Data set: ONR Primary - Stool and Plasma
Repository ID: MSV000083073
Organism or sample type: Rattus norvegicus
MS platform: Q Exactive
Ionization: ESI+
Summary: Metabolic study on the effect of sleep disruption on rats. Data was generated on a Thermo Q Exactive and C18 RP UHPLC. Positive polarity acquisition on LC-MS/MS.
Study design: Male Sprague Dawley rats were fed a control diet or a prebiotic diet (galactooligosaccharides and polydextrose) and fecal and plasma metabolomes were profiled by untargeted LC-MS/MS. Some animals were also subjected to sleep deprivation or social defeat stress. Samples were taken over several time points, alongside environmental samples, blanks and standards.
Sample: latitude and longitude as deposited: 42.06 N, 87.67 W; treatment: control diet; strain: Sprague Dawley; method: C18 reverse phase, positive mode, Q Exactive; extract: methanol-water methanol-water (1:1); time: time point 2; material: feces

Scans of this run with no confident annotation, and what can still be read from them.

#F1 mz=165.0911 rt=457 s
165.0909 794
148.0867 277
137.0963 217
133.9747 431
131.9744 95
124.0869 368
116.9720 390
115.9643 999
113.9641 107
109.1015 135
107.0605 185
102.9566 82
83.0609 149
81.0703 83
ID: Best ion formula, uncertain: C10H13O2+. Some main peaks are unassigned, so the spectrum may be mixed.

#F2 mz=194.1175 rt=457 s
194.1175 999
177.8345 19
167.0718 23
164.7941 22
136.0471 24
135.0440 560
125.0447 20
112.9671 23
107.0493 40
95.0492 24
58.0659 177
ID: Tentatively (4-carboxyphenyl)methyl-trimethylazanium, C[N+](C)(C)Cc1ccc(C(=O)O)cc1 (C11H16NO2, [M]+). Estimated probability 0.57.
Peak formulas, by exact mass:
  m/z 58.0659 C3H8N+
  m/z 95.0492 C6H7O+ loss of C5H9NO
  m/z 107.0493 C7H7O+ loss of C4H9NO
  m/z 135.0440 C8H7O2+ loss of C3H9N
  m/z 194.1175 precursor
Structure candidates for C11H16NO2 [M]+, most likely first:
  (4-carboxyphenyl)methyl-trimethylazanium, C[N+](C)(C)Cc1ccc(C(=O)O)cc1: 57%
  (3-carboxyphenyl)methyl-trimethylazanium, C[N+](C)(C)Cc1cccc(C(=O)O)c1: 6%
  not listed: 37%

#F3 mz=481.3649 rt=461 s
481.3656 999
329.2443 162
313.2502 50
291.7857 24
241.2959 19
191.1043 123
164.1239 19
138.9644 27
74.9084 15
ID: Best ion formula, uncertain: C30H50NaO3+.

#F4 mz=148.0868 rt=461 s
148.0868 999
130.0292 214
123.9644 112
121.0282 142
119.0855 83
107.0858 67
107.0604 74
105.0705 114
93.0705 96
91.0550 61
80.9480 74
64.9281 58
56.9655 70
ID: Best ion formula, uncertain: C8H10N3+.

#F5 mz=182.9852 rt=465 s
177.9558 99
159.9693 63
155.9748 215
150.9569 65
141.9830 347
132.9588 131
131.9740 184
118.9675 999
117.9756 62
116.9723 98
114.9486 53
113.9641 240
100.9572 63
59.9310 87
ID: Reads as inorganic or metal-containing ion. Estimated probability 0.80.

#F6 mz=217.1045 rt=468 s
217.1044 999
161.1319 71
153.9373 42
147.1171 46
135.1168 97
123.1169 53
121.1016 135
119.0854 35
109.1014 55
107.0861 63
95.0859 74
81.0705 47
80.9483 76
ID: Reads as inorganic or metal-containing ion. A better scan would help confirm this. Estimated probability 0.78.

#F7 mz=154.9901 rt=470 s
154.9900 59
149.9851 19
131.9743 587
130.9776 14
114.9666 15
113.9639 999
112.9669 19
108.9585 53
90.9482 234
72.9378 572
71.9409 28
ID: Reads as inorganic or metal-containing ion. Estimated probability 0.80.

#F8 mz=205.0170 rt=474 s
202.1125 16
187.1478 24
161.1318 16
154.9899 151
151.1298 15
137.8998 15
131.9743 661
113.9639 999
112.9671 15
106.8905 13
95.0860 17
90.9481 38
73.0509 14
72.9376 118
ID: Reads as inorganic or metal-containing ion. Estimated probability 0.80.

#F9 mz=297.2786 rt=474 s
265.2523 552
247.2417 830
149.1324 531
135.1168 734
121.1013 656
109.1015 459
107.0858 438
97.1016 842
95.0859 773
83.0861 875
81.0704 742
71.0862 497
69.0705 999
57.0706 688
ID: Tentatively the lipid FA 18:1 methyl ester (C19H36O2, [M+H]+). Estimated probability 0.65.
Peak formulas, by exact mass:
  m/z 57.0706 C4H9+
  m/z 69.0705 C5H9+
  m/z 71.0862 C5H11+
  m/z 81.0704 C6H9+
  m/z 83.0861 C6H11+
  m/z 95.0859 C7H11+
  m/z 97.1016 C7H13+
  m/z 107.0858 C8H11+
  m/z 109.1015 C8H13+
  m/z 121.1013 C9H13+
  m/z 135.1168 C10H15+
  m/z 149.1324 C11H17+
  m/z 247.2417 C18H31+ loss of CH6O2
  m/z 265.2523 C18H33O+ loss of CH4O

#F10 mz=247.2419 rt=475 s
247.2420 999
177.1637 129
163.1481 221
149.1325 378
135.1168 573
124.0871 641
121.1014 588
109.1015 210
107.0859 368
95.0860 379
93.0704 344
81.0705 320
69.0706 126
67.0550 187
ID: Composition C18H31+; not identified further. Estimated probability 1.00.
Peak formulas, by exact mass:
  m/z 67.0550 C5H7+
  m/z 69.0706 C5H9+
  m/z 81.0705 C6H9+
  m/z 93.0704 C7H9+
  m/z 95.0860 C7H11+
  m/z 107.0859 C8H11+
  m/z 109.1015 C8H13+
  m/z 121.1014 C9H13+
  m/z 135.1168 C10H15+
  m/z 149.1325 C11H17+ loss of C7H14
  m/z 163.1481 C12H19+ loss of C6H12
  m/z 177.1637 C13H21+ loss of C5H10
  m/z 247.2420 precursor

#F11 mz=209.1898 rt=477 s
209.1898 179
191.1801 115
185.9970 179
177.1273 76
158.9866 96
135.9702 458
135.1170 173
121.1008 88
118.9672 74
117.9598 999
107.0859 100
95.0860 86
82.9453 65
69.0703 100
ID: Best ion formula, uncertain: C14H25O+. Some main peaks are unassigned, so the spectrum may be mixed.

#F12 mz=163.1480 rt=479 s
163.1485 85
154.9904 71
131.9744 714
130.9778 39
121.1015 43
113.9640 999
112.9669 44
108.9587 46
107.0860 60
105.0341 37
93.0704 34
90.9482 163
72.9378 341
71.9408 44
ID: Composition C12H19+; not identified further. A better scan would help confirm this. Some main peaks are unassigned, so the spectrum may be mixed.

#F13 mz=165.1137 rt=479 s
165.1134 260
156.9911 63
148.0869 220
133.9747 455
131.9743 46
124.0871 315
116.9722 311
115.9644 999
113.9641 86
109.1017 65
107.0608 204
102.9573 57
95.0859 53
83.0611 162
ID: Best ion formula, uncertain: C8H13N4+. Some main peaks are unassigned, so the spectrum may be mixed.

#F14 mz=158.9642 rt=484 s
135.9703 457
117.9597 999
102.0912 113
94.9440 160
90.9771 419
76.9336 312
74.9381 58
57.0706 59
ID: Reads as inorganic or metal-containing ion. Estimated probability 0.80.

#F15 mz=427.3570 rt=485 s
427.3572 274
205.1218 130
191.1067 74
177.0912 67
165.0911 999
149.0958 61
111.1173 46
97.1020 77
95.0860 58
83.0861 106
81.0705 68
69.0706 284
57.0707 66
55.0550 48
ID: C29H47O2+; most likely C29H46O2 as [M+H]+. No structure assigned. Class: Prenol lipids. Estimated probability 0.84.
Peak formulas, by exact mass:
  m/z 55.0550 C4H7+
  m/z 57.0707 C4H9+
  m/z 69.0706 C5H9+
  m/z 81.0705 C6H9+
  m/z 83.0861 C6H11+
  m/z 95.0860 C7H11+
  m/z 97.1020 C7H13+
  m/z 111.1173 C8H15+
  m/z 149.0958 C10H13O+
  m/z 165.0911 C10H13O2+
  m/z 177.0912 C11H13O2+
  m/z 191.1067 C12H15O2+
  m/z 205.1218 C13H17O2+
  m/z 427.3572 precursor
Structure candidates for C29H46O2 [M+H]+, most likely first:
  CC(C)=CCCC(C)=CCCC(C)CCCC1(C)CCc2c(C)c(O)c(C)c(C)c2O1: 49%
  not listed: 51%

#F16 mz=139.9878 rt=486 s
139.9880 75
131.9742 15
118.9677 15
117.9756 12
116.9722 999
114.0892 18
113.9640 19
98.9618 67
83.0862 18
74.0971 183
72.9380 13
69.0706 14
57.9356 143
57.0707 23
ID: Reads as inorganic or metal-containing ion. Estimated probability 0.80.

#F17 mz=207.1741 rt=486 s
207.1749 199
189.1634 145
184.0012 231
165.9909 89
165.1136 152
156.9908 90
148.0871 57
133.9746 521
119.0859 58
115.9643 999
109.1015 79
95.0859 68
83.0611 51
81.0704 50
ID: C14H23O+; most likely C14H22O as [M+H]+. No structure assigned. Some main peaks are unassigned, so the spectrum may be mixed.

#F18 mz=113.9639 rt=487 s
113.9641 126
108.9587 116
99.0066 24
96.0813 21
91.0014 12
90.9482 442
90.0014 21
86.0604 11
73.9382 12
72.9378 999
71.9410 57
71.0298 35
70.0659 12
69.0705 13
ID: Likely iron adduct ion: FeC2H4NO+. Estimated probability 0.97.

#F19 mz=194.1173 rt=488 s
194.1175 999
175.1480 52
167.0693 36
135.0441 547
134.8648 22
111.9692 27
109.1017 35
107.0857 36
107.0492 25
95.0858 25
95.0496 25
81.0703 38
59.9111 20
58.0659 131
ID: Tentatively (4-carboxyphenyl)methyl-trimethylazanium, C[N+](C)(C)Cc1ccc(C(=O)O)cc1 (C11H16NO2, [M]+). Estimated probability 0.55.
Peak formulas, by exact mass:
  m/z 58.0659 C3H8N+
  m/z 81.0703 C6H9+
  m/z 95.0496 C6H7O+ loss of C5H9NO
  m/z 95.0858 C7H11+ loss of C4H5NO2
  m/z 107.0492 C7H7O+ loss of C4H9NO
  m/z 107.0857 C8H11+ loss of C3H5NO2
  m/z 109.1017 C8H13+ loss of C3H3NO2
  m/z 135.0441 C8H7O2+ loss of C3H9N
  m/z 194.1175 precursor
Structure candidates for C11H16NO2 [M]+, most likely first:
  (4-carboxyphenyl)methyl-trimethylazanium, C[N+](C)(C)Cc1ccc(C(=O)O)cc1: 55%
  (3-carboxyphenyl)methyl-trimethylazanium, C[N+](C)(C)Cc1cccc(C(=O)O)c1: 6%
  not listed: 39%

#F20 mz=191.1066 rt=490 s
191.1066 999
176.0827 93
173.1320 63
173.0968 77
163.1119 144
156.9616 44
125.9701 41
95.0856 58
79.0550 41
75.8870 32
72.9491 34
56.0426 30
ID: C12H15O2+; most likely C12H14O2 as [M+H]+. No structure assigned. Estimated probability 0.85.
Peak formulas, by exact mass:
  m/z 79.0550 C6H7+
  m/z 95.0856 C7H11+ loss of C5H4O2
  m/z 163.1119 C11H15O+ loss of CO
  m/z 173.0968 C12H13O+ loss of H2O
  m/z 176.0827 C11H12O2+•
  m/z 191.1066 precursor
Structure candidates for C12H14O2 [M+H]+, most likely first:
  Precocene I, COc1ccc2c(c1)OC(C)(C)C=C2: 42%
  tricyclo[5.2.1.02,6]dec-3-ene-8,9-dicarbaldehyde, O=CC1C(C=O)C2CC1C1C=CCC12: 5%
  2,2,3,5-tetramethyl-1-benzofuran-4-one, CC1=CC=C2OC(C)(C)C(C)=C2C1=O: 4%
  not listed: 49%

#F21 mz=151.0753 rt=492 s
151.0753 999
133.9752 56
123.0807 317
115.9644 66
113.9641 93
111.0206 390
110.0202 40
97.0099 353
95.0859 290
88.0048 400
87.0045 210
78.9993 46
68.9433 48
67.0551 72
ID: Composition C9H11O2+; not identified further. A better scan would help confirm this.

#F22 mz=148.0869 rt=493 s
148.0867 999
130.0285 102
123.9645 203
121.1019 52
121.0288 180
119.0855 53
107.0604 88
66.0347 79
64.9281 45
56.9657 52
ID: Best ion formula, uncertain: C8H10N3+.

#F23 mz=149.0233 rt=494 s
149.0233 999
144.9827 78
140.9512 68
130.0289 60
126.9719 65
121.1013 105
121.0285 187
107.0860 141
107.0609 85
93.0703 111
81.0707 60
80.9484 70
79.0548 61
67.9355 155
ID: Best ion formula, uncertain: C8H5O3+.

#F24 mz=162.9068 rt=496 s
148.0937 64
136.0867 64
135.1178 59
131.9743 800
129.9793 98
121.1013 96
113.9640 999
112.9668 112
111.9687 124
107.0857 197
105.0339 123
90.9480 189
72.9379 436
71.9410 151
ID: Reads as inorganic or metal-containing ion. Estimated probability 0.80.

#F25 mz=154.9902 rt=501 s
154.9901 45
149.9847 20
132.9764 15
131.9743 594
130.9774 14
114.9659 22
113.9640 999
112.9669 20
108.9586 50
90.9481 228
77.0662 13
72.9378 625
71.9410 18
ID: Reads as inorganic or metal-containing ion. Estimated probability 0.80.

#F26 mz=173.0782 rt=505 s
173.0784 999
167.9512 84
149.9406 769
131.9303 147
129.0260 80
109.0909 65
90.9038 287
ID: Best ion formula, uncertain: C6H14NaO4+.

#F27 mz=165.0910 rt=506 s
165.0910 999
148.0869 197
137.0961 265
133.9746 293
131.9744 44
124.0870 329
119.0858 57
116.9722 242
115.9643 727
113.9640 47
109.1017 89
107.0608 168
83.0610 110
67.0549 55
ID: Best ion formula, uncertain: C10H13O2+.

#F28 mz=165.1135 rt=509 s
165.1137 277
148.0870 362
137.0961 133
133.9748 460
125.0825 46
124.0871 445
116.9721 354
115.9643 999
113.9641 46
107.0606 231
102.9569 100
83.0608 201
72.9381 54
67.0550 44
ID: Best ion formula, uncertain: C8H13N4+.

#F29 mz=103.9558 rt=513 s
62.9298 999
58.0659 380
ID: Reads as inorganic or metal-containing ion. A better scan would help confirm this. Estimated probability 0.77.
